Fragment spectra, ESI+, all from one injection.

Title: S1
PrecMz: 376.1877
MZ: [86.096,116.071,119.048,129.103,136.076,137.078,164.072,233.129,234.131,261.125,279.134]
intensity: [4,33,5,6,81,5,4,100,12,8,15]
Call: Tentatively Pro-Tyr-Pro, O=C(NC(Cc1ccc(O)cc1)C(=O)N1CCCC1C(=O)O)C1CCCN1 or a related isomer (C19H25N3O5, [M+H]+). Likely class: Polypeptides. RT = 1.9 min.
Candidates for C19H25N3O5 [M+H]+, with the chance of each: Pro-Tyr-Pro, O=C(NC(Cc1ccc(O)cc1)C(=O)N1CCCC1C(=O)O)C1CCCN1 (63%) | Tyr-Pro-Pro, NC(Cc1ccc(O)cc1)C(=O)N1CCCC1C(=O)N1CCCC1C(=O)O (8%) | none of these (29%)
Fragment ions: 86.096: C5H12N+ | 116.071: C5H10NO2+ | 129.103: C6H13N2O+ | 136.076: C8H10NO+ | 164.072: C9H10NO2+ | 233.129: C13H17N2O2+ loss of C6H9NO3 | 261.125: C14H17N2O3+ loss of C5H9NO2 | 279.134: C14H19N2O4+ loss of C5H7NO

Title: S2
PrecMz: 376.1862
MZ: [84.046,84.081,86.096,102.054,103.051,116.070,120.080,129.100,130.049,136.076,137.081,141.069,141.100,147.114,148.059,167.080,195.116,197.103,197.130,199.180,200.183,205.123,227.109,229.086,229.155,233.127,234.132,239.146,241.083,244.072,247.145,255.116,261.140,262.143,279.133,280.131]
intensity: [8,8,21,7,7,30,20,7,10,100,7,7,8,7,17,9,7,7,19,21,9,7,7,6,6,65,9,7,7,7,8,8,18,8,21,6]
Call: Tentatively Pro-Tyr-Pro, O=C(NC(Cc1ccc(O)cc1)C(=O)N1CCCC1C(=O)O)C1CCCN1 or a related isomer (C19H25N3O5, [M+H]+). A better scan would help confirm this. RT = 2.1 min.
Candidates for C19H25N3O5 [M+H]+, with the chance of each: Pro-Tyr-Pro, O=C(NC(Cc1ccc(O)cc1)C(=O)N1CCCC1C(=O)O)C1CCCN1 (57%) | Tyr-Pro-Pro, NC(Cc1ccc(O)cc1)C(=O)N1CCCC1C(=O)N1CCCC1C(=O)O (7%) | none of these (36%)
Fragment ions: 84.046: C4H6NO+ | 84.081: C5H10N+ | 86.096: C5H12N+ | 102.054: C4H8NO2+ | 103.051: C3H7N2O2+ | 116.070: C5H10NO2+ | 120.080: C8H10N+ | 130.049: C5H8NO3+ | 136.076: C8H10NO+ | 141.069: C11H9+ | 147.114: C6H15N2O2+ | 148.059: C5H10NO4+ | 167.080: C8H11N2O2+ | 195.116: C15H15+ loss of C4H11N3O5 | 197.130: C10H17N2O2+ loss of C9H9NO3 | 205.123: C13H17O2+ loss of C6H9N3O3 | 227.109: C15H15O2+ loss of C4H11N3O3 | 229.086: C14H13O3+ loss of C5H13N3O2 | 229.155: C11H21N2O3+ loss of C8H5NO2 | 233.127: C13H17N2O2+ loss of C6H9NO3 | 244.072: C12H10N3O3+ loss of C7H16O2 | 247.145: C14H19N2O2+ loss of C5H7NO3 | 261.140: C18H17N2+ loss of CH9NO5 | 279.133: C14H19N2O4+ loss of C5H7NO

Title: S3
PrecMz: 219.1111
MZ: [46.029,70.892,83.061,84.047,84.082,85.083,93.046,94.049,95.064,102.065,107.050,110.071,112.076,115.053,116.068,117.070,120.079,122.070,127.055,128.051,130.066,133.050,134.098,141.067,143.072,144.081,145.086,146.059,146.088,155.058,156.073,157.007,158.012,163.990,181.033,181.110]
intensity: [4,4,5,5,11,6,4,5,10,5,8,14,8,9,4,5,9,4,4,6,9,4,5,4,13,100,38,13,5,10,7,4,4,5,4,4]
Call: C12H15N2O2+; most likely C12H14N2O2 as [M+H]+. No structure assigned. A better scan would help confirm this. RT = 2.1 min.
Fragment ions: 46.029: CH4NO+ loss of C11H11NO | 83.061: C4H7N2+ loss of C8H8O2 | 84.082: C5H10N+ loss of C7H5NO2 | 93.046: C5H5N2+ loss of C7H10O2 | 107.050: C7H7O+ loss of C5H8N2O | 112.076: C6H10NO+ loss of C6H5NO | 115.053: C9H7+ loss of C3H8N2O2 | 117.070: C9H9+ loss of C3H6N2O2 | 127.055: C10H7+ loss of C2H8N2O2 | 128.051: C9H6N+ loss of C3H9NO2 | 130.066: C9H8N+ loss of C3H7NO2 | 134.098: C9H12N+ loss of C3H3NO2 | 141.067: C6H9N2O2+ loss of C6H6 | 144.081: C10H10N+ loss of C2H5NO2 | 146.059: C9H8NO+ loss of C3H7NO

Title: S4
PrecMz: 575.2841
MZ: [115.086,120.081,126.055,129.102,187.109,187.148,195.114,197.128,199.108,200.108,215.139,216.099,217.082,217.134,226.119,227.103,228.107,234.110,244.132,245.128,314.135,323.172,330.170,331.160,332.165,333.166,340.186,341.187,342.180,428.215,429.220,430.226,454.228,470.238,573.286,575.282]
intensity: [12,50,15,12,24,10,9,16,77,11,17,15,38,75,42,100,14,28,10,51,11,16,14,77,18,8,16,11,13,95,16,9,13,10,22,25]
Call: [M+H]+ of C27H38N6O8; probably NC(=O)CCC(NC(=O)C1CCCN1C(=O)C1CCCN1C(=O)C(N)Cc1ccccc1)C(=O)NC(CO)C(=O)O or a near isomer. Likely class: Polypeptides. RT = 2.2 min.
Candidates for C27H38N6O8 [M+H]+, with the chance of each: NC(=O)CCC(NC(=O)C1CCCN1C(=O)C1CCCN1C(=O)C(N)Cc1ccccc1)C(=O)NC(CO)C(=O)O (71%) | none of these (29%)
Fragment ions: 115.086: C5H11N2O+ | 120.081: C8H10N+ | 126.055: C6H8NO2+ | 129.102: C6H13N2O+ | 187.109: C8H15N2O3+ | 187.148: C14H19+ | 195.114: C10H15N2O2+ | 197.128: C10H17N2O2+ | 199.108: C9H15N2O3+ | 200.108: C13H14NO+ | 215.139: C10H19N2O3+ | 216.099: C8H14N3O4+ | 217.134: C13H17N2O+ | 226.119: C10H16N3O3+ | 234.110: C8H16N3O5+ | 244.132: C15H18NO2+ | 245.128: C14H17N2O2+ | 454.228: C20H32N5O7+ loss of C7H7NO | 470.238: C24H32N5O5+ loss of C3H7NO3 | 575.282: precursor

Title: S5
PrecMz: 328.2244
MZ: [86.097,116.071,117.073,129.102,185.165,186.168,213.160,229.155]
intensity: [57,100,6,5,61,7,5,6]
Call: C16H30N3O4+; most likely C16H29N3O4 as [M+H]+. No structure assigned. Likely class: Carboxylic acids and derivatives. RT = 2.5 min.
Candidates for C16H29N3O4 [M+H]+, with the chance of each: Val-Leu-Pro, CC(C)CC(NC(=O)C(N)C(C)C)C(=O)N1CCCC1C(=O)O (25%) | Val-Ile-Pro, CCC(C)C(NC(=O)C(N)C(C)C)C(=O)N1CCCC1C(=O)O (10%) | none of these (65%)
Fragment ions: 86.097: C5H12N+ | 116.071: C5H10NO2+ | 129.102: C6H13N2O+ loss of C10H17NO3 | 185.165: C10H21N2O+ loss of C6H9NO3 | 213.160: C11H21N2O2+ loss of C5H9NO2 | 229.155: C11H21N2O3+ loss of C5H9NO

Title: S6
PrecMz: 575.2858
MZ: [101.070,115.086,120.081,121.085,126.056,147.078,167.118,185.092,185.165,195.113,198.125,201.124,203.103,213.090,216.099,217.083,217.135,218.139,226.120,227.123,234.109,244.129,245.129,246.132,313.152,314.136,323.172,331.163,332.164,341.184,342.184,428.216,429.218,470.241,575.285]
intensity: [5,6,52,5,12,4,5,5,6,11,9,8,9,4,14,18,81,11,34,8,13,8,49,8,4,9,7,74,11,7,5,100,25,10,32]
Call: [M+H]+ of C27H38N6O8; probably NC(=O)CCC(NC(=O)C1CCCN1C(=O)C1CCCN1C(=O)C(N)Cc1ccccc1)C(=O)NC(CO)C(=O)O or a near isomer. Likely class: Polypeptides. RT = 2.6 min.
Candidates for C27H38N6O8 [M+H]+, with the chance of each: NC(=O)CCC(NC(=O)C1CCCN1C(=O)C1CCCN1C(=O)C(N)Cc1ccccc1)C(=O)NC(CO)C(=O)O (76%) | none of these (24%)
Fragment ions: 101.070: C4H9N2O+ | 115.086: C5H11N2O+ | 120.081: C8H10N+ | 126.056: C6H8NO2+ | 167.118: C9H15N2O+ | 185.092: C8H13N2O3+ | 185.165: C10H21N2O+ | 195.113: C10H15N2O2+ | 198.125: C9H16N3O2+ | 201.124: C9H17N2O3+ | 216.099: C8H14N3O4+ | 217.135: C13H17N2O+ | 226.120: C10H16N3O3+ | 234.109: C8H16N3O5+ | 244.129: C10H18N3O4+ | 245.129: C14H17N2O2+ | 470.241: C24H32N5O5+ loss of C3H7NO3 | 575.285: precursor

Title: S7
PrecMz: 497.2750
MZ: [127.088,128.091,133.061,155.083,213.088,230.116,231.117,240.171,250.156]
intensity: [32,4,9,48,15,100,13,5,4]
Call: Tentatively CCC(C)C(NC(=O)C1CCCN1C(=O)CN)C(=O)N1CCCC1C(=O)NC(CC(N)=O)C(=O)O or a related isomer (C22H36N6O7, [M+H]+). Likely class: Polypeptides. RT = 2.7 min.
Candidates for C22H36N6O7 [M+H]+, with the chance of each: CCC(C)C(NC(=O)C1CCCN1C(=O)CN)C(=O)N1CCCC1C(=O)NC(CC(N)=O)C(=O)O (30%) | CC(C)CC(NC(=O)C1CCCN1C(=O)CN)C(=O)N1CCCC1C(=O)NC(CC(N)=O)C(=O)O (in silico) (10%) | none of these (60%)
Fragment ions: 127.088: C6H11N2O+ | 133.061: C4H9N2O3+ | 155.083: C7H11N2O2+ | 240.171: C12H22N3O2+ | 250.156: C13H20N3O2+

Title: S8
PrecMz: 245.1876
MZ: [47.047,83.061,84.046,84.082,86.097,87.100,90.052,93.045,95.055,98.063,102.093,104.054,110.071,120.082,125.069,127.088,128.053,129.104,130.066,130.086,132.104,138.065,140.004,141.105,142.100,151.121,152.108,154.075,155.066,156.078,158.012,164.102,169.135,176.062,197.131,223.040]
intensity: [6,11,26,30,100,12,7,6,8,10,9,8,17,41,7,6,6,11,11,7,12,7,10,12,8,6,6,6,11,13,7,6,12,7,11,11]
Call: C12H25N2O3+; most likely C12H24N2O3 as [M+H]+. No structure assigned. Likely class: Carboxylic acids and derivatives. A better scan would help confirm this. RT = 2.7 min.
Candidates for C12H24N2O3 [M+H]+, with the chance of each: Leucylleucine, CC(C)CC(N)C(=O)NC(CC(C)C)C(=O)O (15%) | H-Leu-Ile-OH, CCC(C)C(NC(=O)C(N)CC(C)C)C(=O)O (3%) | none of these (82%)
Fragment ions: 83.061: C4H7N2+ loss of C8H18O3 | 84.046: C4H6NO+ loss of C8H19NO2 | 84.082: C5H10N+ loss of C7H15NO3 | 86.097: C5H12N+ loss of C7H13NO3 | 93.045: C5H5N2+ loss of C7H20O3 | 102.093: C5H12NO+ loss of C7H13NO2 | 120.082: C8H10N+ loss of C4H15NO3 | 125.069: C6H9N2O+ loss of C6H16O2 | 127.088: C6H11N2O+ loss of C6H14O2 | 129.104: C6H13N2O+ loss of C6H12O2 | 130.066: C9H8N+ loss of C3H17NO3 | 130.086: C6H12NO2+ loss of C6H13NO | 151.121: C9H15N2+ loss of C3H10O3 | 152.108: C9H14NO+ loss of C3H11NO2 | 169.135: C9H17N2O+ loss of C3H8O2

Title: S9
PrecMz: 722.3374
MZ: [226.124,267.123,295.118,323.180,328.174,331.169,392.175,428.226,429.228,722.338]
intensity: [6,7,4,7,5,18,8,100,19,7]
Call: Ranked ion formulas (unconfirmed): C36H52NO14+ (score 0.17, explains 97%). RT = 3.2 min

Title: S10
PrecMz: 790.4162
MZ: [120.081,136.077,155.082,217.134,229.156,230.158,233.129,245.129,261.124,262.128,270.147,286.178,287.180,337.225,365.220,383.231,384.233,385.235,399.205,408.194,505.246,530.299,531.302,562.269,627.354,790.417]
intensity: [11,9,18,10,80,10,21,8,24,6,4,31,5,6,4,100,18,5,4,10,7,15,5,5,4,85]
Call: [M+H]+ of C41H55N7O9; probably CCC(C)C(NC(=O)C1CCCN1C(=O)CNC(=O)C1CCCN1C(=O)C(Cc1ccccc1)NC(=O)C1CCCN1C(=O)C(N)Cc1ccc(O)cc1)C(=O)O or a near isomer. RT = 4.0 min.
Candidates for C41H55N7O9 [M+H]+, with the chance of each: CCC(C)C(NC(=O)C1CCCN1C(=O)CNC(=O)C1CCCN1C(=O)C(Cc1ccccc1)NC(=O)C1CCCN1C(=O)C(N)Cc1ccc(O)cc1)C(=O)O (73%) | none of these (27%)
Fragment ions: 120.081: C8H10N+ | 136.077: C8H10NO+ | 155.082: C7H11N2O2+ | 217.134: C13H17N2O+ | 229.156: C11H21N2O3+ | 233.129: C13H17N2O2+ | 245.129: C14H17N2O2+ | 261.124: C14H17N2O3+ | 790.417: precursor

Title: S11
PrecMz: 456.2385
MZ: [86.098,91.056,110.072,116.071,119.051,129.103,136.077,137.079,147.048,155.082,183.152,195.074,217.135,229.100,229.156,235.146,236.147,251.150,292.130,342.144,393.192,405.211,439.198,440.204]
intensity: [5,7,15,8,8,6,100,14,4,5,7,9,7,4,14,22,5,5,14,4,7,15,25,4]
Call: Low-mass fragments fit 116.071 C5H10NO2+, 86.098 C5H12N+. RT = 4.2 min

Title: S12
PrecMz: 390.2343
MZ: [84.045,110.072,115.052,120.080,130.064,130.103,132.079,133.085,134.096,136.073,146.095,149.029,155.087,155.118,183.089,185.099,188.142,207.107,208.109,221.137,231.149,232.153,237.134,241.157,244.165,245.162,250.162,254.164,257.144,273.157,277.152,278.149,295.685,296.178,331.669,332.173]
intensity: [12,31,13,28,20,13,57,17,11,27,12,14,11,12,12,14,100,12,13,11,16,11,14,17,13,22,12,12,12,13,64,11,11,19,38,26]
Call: Ion formula probably C21H32N3O4+. A better scan would help confirm this. RT = 4.6 min.
Fragment ions: 84.045: C4H6NO+ | 110.072: C5H8N3+ | 115.052: C4H7N2O2+ | 120.080: C8H10N+ | 130.064: C9H8N+ | 134.096: C9H12N+ | 136.073: C3H10N3O3+ | 155.087: C12H11+ | 155.118: C8H15N2O+ | 208.109: C10H14N3O2+ loss of C11H18O2 | 231.149: C14H19N2O+ loss of C7H13NO3 | 232.153: C11H22NO4+ loss of C10H10N2 | 244.165: C11H22N3O3+ loss of C10H10O | 250.162: C18H20N+ loss of C3H12N2O4 | 254.164: C16H20N3+ loss of C5H12O4 | 273.157: C16H21N2O2+ loss of C5H11NO2 | 277.152: C15H21N2O3+ loss of C6H11NO | 278.149: C14H20N3O3+ loss of C7H12O | 296.178: C18H22N3O+ loss of C3H10O3

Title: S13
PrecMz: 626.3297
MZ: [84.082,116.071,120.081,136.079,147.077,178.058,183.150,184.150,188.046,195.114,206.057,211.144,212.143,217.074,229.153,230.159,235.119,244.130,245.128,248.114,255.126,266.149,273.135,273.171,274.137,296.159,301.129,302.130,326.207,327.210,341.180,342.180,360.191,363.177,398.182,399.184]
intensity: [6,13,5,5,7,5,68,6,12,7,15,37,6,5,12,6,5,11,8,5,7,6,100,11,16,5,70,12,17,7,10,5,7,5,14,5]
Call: C31H44N7O7+; most likely C31H43N7O7 as [M+H]+. No structure assigned. RT = 4.8 min.
Fragment ions: 84.082: C5H10N+ | 116.071: C5H10NO2+ | 120.081: C8H10N+ | 147.077: C5H11N2O3+ | 183.150: C10H19N2O+ | 188.046: C9H6N3O2+ | 195.114: C10H15N2O2+ | 206.057: C9H8N3O3+ | 211.144: C11H19N2O2+ | 212.143: C15H18N+ | 229.153: C11H21N2O3+ | 245.128: C14H17N2O2+ | 266.149: C13H20N3O3+

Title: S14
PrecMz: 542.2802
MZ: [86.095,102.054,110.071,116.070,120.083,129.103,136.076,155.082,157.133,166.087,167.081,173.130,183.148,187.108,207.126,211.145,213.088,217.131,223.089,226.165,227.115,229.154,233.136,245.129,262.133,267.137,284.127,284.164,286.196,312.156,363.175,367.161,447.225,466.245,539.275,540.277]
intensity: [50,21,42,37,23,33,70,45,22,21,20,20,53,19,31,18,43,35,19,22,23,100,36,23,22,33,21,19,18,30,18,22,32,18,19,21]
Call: Low-mass fragments fit 116.070 C5H10NO2+, 102.054 C4H8NO2+, 86.095 C5H12N+. RT = 4.8 min

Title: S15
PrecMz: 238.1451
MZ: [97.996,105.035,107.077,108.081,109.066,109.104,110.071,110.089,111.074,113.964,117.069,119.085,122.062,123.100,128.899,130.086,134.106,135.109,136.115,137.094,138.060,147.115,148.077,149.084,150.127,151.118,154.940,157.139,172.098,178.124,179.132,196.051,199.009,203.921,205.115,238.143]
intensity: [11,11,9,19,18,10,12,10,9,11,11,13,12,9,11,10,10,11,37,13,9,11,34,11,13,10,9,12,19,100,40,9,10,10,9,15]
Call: C13H20NO3+; most likely C13H19NO3 as [M+H]+. No structure assigned. A better scan would help confirm this. RT = 5.1 min.
Fragment ions: 105.035: C7H5O+ loss of C6H15NO2 | 108.081: C7H10N+ loss of C6H10O3 | 109.066: C7H9O+ loss of C6H11NO2 | 117.069: C9H9+ loss of C4H11NO3 | 119.085: C9H11+ loss of C4H9NO3 | 130.086: C6H12NO2+ loss of C7H8O | 147.115: C11H15+ loss of C2H5NO3 | 148.077: C9H10NO+ loss of C4H10O2 | 150.127: C10H16N+ loss of C3H4O3 | 172.098: C8H14NO3+ loss of C5H6 | 178.124: C11H16NO+ loss of C2H4O2 | 238.143: precursor

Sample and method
Source given for the study: environmental samples
Mass spectrometer: maXis
Preparation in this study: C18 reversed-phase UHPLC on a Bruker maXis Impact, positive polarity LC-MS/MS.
Setting: cave
Material: bacterial isolate
Title: Cave Bacteria Metabolic Profiling
